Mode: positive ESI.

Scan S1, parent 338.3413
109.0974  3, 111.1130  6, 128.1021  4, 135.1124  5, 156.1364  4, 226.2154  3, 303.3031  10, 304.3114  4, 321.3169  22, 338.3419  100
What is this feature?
Tentatively the lipid FA 22:1 amide (C22H43NO, [M+H]+). RT 5.9 min.

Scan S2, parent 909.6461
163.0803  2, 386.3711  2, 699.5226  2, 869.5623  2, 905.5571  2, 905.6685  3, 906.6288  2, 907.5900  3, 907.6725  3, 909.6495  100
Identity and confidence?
Best ion formula, uncertain: C46H94NaO15+. This ion alone may not settle the call. RT 5.9 min.

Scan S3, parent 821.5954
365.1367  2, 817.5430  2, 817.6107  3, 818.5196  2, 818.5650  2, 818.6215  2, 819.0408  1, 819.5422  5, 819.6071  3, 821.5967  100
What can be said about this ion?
Best ion formula, uncertain: C42H86NaO13+. This ion alone may not settle the call. RT 6.0 min.

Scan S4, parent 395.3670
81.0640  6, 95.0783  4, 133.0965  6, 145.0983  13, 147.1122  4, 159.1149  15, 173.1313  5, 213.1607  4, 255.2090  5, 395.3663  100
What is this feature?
Best ion formula, uncertain: C29H47+. RT 6.0 min.

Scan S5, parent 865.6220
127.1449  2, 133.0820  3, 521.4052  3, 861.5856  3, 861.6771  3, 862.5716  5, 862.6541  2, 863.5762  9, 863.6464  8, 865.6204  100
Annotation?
Best ion formula, uncertain: C44H90NaO14+. This ion alone may not settle the call. RT 6.0 min.

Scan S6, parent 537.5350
173.1491  7, 281.2937  23 C18H37N2+, 282.2792  100 C18H36NO+, 283.2826  16, 299.3068  46 C18H39N2O+, 300.3085  12, 489.8091  7, 534.3981  6, 535.3900  7, 537.5374  79 precursor
Identity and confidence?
[M+H]+ of C34H68N2O2; a weak lead is N-[2-(hexadecanoylamino)ethyl]hexadecanamide, CCCCCCCCCCCCCCCC(=O)NCCNC(=O)CCCCCCCCCCCCCCC or something close to it. Class: Fatty Acyls. A better scan would help confirm this. RT 6.0 min.
Possible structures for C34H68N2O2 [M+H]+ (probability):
  N-[2-(hexadecanoylamino)ethyl]hexadecanamide, CCCCCCCCCCCCCCCC(=O)NCCNC(=O)CCCCCCCCCCCCCCC, p=0.62
  other, p=0.38

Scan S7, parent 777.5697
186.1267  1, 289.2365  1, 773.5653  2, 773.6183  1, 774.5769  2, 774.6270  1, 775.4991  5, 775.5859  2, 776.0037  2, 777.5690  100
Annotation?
Composition C40H82NaO12+; not identified further. This ion alone may not settle the call. RT 6.0 min.

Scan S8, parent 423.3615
123.1130  11, 133.0969  11, 193.1553  13, 201.1626  15 C15H21+, 205.1939  12 C15H25+, 217.1936  13 C16H25+, 219.1725  23 C15H23O+, 327.2674  57 C23H35O+ (loss of C7H12), 339.2687  14 C24H35O+ (loss of C6H12), 423.3627  100 precursor
Best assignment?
C30H47O+; most likely C30H46O as [M+H]+. No structure assigned. RT 6.0 min.

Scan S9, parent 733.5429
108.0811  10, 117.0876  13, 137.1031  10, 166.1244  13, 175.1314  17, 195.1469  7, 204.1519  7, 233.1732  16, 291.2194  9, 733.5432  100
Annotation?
Best ion formula, uncertain: C38H78NaO11+. This ion alone may not settle the call. RT 6.0 min.

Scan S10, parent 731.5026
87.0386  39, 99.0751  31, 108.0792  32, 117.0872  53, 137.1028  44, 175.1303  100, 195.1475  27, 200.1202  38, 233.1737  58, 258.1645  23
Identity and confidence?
Best ion formula, uncertain: C41H73NaO7P+. This ion alone may not settle the call. Some main peaks are unassigned, so the spectrum may be mixed. RT 6.1 min.

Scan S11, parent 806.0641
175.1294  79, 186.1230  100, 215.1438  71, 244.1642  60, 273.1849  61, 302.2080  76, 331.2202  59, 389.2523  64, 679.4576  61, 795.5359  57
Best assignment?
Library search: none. No confident formula. RT 6.2 min.

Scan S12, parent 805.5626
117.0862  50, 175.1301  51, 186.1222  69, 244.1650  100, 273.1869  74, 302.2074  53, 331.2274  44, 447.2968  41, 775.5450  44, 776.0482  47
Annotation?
Best ion formula, uncertain: C46H79NO8P+. The selected precursor is its M+1 isotope peak. RT 6.2 min.

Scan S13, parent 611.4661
423.3607  100 C30H47O+, 424.3671  33, 425.3691  8
Best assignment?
C39H63O5+; most likely C39H62O5 as [M+H]+. No structure assigned. A better scan would help confirm this. RT 6.2 min.

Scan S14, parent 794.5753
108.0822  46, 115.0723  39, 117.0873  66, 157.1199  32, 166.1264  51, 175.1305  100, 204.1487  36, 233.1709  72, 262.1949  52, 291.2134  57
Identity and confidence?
Best ion formula, uncertain: C43H82NNaO8P+. This ion alone may not settle the call. RT 6.2 min.

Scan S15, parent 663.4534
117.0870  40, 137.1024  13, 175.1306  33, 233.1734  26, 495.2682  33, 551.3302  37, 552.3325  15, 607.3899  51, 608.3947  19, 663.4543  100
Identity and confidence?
Composition C42H64O4P+; not identified further. A better scan would help confirm this. RT 6.3 min.

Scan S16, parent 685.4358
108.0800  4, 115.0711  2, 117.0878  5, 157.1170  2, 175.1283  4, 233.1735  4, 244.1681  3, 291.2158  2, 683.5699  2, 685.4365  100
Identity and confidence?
Composition C42H63NaO4P+; not identified further. This ion alone may not settle the call. RT 6.3 min.

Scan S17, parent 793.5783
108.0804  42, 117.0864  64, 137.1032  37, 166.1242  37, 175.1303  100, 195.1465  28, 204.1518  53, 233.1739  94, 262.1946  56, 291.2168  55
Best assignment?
Best ion formula, uncertain: C44H83NaO8P+. This ion alone may not settle the call. RT 6.3 min.

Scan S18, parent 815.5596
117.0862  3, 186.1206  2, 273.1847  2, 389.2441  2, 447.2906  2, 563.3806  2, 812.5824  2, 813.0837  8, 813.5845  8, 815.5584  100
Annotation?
Best ion formula, uncertain: C46H81NaO8P+. This ion alone may not settle the call. RT 6.3 min.

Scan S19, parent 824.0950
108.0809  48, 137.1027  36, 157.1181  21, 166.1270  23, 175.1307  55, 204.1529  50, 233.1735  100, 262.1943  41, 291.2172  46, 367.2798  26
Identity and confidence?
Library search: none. No confident formula. Small ions: 108.0809 C7H10N+. RT 6.4 min.

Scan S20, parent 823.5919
115.0704  38, 117.0865  57, 166.1243  31, 175.1305  100 C9H19O3+, 204.1527  34, 233.1724  88 C12H25O4+, 262.1931  58, 291.2143  52 C15H31O5+, 291.7196  37, 349.2594  44
Best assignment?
Tentatively the lipid PC 38:6 (C46H80NO8P, [M+NH4]+). This ion alone may not settle the call. RT 6.4 min.

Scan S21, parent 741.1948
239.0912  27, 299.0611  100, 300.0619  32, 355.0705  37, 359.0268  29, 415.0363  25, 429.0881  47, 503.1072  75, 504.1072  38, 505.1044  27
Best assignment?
Reads as siloxane background ion. RT 6.4 min.

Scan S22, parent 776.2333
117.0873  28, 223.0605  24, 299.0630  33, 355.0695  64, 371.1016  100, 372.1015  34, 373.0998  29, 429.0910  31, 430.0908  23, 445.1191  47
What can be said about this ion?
Reads as siloxane background ion. A better scan would help confirm this. RT 6.4 min.

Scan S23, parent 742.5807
233.1761  32, 262.2515  100 C18H32N+, 299.0606  74, 300.0589  34, 359.0327  30, 544.5080  81 C36H66NO2+, 562.5187  83 C36H68NO3+, 563.5236  53, 724.5752  78 C42H78NO8+ (loss of H2O), 725.5827  40
Which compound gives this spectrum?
C42H80NO9+; most likely C42H79NO9 as [M+H]+. No structure assigned. Class: Sphingolipids. RT 6.4 min.

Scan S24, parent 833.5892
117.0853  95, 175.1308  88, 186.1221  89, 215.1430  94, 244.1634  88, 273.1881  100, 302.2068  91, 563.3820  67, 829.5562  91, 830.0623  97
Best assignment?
Best ion formula, uncertain: C48H83NO8P+. The selected precursor is its M+1 isotope peak. RT 6.5 min.

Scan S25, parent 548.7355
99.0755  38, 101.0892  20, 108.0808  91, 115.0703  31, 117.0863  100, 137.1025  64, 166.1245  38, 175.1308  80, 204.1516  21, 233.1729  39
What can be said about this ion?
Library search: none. No confident formula. Small ions: 108.0808 C7H10N+. RT 6.5 min.

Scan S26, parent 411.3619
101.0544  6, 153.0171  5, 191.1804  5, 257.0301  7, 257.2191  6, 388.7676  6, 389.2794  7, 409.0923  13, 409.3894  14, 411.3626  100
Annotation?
Best ion formula, uncertain: C29H47O+. A better scan would help confirm this. RT 6.6 min.

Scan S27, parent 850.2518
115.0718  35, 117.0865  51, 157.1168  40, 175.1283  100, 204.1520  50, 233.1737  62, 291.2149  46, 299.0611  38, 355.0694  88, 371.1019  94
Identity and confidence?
Reads as siloxane background ion. A better scan would help confirm this. RT 6.8 min.

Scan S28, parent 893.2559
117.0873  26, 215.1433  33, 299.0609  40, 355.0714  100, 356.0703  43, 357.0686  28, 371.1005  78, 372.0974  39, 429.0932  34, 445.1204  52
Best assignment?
Reads as siloxane background ion. A better scan would help confirm this. RT 6.8 min.

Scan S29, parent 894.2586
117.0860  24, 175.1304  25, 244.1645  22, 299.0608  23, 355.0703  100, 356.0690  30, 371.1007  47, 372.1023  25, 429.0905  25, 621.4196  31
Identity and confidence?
Reads as siloxane background ion. A better scan would help confirm this. RT 6.8 min.

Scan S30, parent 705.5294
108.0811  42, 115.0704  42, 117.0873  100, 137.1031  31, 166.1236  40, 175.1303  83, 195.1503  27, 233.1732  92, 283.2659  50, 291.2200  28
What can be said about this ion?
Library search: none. No confident formula. Small ions: 166.1236 C10H16NO+, 108.0811 C7H10N+. RT 6.9 min.

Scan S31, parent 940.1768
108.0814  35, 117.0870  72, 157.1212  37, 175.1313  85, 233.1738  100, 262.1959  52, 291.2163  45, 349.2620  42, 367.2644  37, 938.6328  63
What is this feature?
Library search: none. No confident formula. Small ions: 108.0814 C7H10N+. RT 7.1 min.

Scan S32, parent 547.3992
113.1300  19, 165.0139  17, 193.0120  30 C9H5O5+, 305.1376  100 C17H21O5+, 306.1414  19, 323.1494  26 C17H23O6+, 457.9454  8, 467.2575  9, 535.3870  9, 545.3524  12
Annotation?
C33H55O6+; most likely C33H54O6 as [M+H]+. No structure assigned. Class: Benzene and substituted derivatives. RT 7.2 min.
Possible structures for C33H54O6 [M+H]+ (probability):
  Tris(2-ethylhexyl)trimellitate, CCCCC(CC)COC(=O)c1ccc(C(=O)OCC(CC)CCCC)c(C(=O)OCC(CC)CCCC)c1, p=0.27
  trioctyl benzene-1,2,4-tricarboxylate, CCCCCCCCOC(=O)c1ccc(C(=O)OCCCCCCCC)c(C(=O)OCCCCCCCC)c1, p=0.18
  tris(2-methylheptyl) benzene-1,2,4-tricarboxylate, CCCCCC(C)COC(=O)c1ccc(C(=O)OCC(C)CCCCC)c(C(=O)OCC(C)CCCCC)c1, p=0.08
  CCCCCC(C)COC(=O)c1ccc(C(=O)OCCC(C)CCCC)c(C(=O)OCCCCC(C)CC)c1, p=0.03
  other, p=0.44

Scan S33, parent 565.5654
237.1102  4, 281.2946  10 C18H37N2+, 282.2777  41 C18H36NO+, 283.2786  8, 299.3057  12 C18H39N2O+, 309.3258  12 C20H41N2+, 310.3091  45 C20H40NO+, 311.3146  6, 327.3358  12 C20H43N2O+, 565.5659  100 precursor
Annotation?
Likely N-[2-(hexadecanoylamino)ethyl]octadecanamide, CCCCCCCCCCCCCCCCCC(=O)NCCNC(=O)CCCCCCCCCCCCCCC or a close isomer (C36H72N2O2, [M+H]+). RT 7.4 min.
Possible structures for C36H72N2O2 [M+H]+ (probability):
  N-[2-(hexadecanoylamino)ethyl]octadecanamide, CCCCCCCCCCCCCCCCCC(=O)NCCNC(=O)CCCCCCCCCCCCCCC, p=0.72
  other, p=0.28

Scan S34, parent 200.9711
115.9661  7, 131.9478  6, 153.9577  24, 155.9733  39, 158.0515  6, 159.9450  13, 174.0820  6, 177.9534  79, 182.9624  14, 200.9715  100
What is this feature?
Reads as inorganic or metal-containing ion. A better scan would help confirm this. RT 7.5 min.

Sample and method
Species: Homo sapiens
Acquired on: maXis
Study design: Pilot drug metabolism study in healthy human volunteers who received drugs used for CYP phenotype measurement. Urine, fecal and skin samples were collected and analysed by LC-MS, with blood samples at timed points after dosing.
Material: skin
Clinical group: healthy
Study: DrugMetabolism
Keywords: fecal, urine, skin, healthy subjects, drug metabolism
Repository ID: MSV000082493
